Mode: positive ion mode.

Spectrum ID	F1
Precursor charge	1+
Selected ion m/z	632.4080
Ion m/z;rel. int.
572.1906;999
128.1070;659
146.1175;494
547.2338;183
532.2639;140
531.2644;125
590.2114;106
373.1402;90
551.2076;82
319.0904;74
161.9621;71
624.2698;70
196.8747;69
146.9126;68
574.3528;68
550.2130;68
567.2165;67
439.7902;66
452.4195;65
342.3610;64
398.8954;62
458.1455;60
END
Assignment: Small ions: 146.1175 C7H16NO2+, 128.1070 C7H14NO+. Observed at 660 s.

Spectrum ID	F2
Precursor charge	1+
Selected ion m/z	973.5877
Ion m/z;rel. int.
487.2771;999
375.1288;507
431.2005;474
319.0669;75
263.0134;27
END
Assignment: Best ion formula, uncertain: C58H87O8P2+. This scan alone may not settle the call. Estimated probability 0.82. Observed at 675 s.
Ranked candidates for C29H43O4P [2M+H]+: CC(C)(C)c1cc2c(c(C(C)(C)C)c1)OP(=O)(O)Oc1c(cc(C(C)(C)C)cc1C(C)(C)C)C2 (0.30); something else (0.70)
Peak formulas, by exact mass: 431.2005 = C31H27O2+

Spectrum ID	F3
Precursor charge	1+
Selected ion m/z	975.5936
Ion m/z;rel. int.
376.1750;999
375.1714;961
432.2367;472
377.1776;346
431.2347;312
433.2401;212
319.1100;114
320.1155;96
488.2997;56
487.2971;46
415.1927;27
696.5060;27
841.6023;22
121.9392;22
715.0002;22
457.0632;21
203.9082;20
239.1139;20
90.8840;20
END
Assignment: Best ion formula, uncertain: C58H87O8P2+. The selected precursor is its M+2 isotope peak. Estimated probability 0.75. Observed at 680 s.

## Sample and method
Organism: Homo sapiens
Mass spectrometer: LTQ Orbitrap Velos
Sample: strain: Calu-3; time: 48 h; extract: MPLEx chloroform/methanol, organic phase (lipids); method: lipidomics LC-MS/MS, positive mode, C18 column, LTQ Orbitrap Velos; treatment: mock infection; material: cultured lung cells, lipid extract
Project: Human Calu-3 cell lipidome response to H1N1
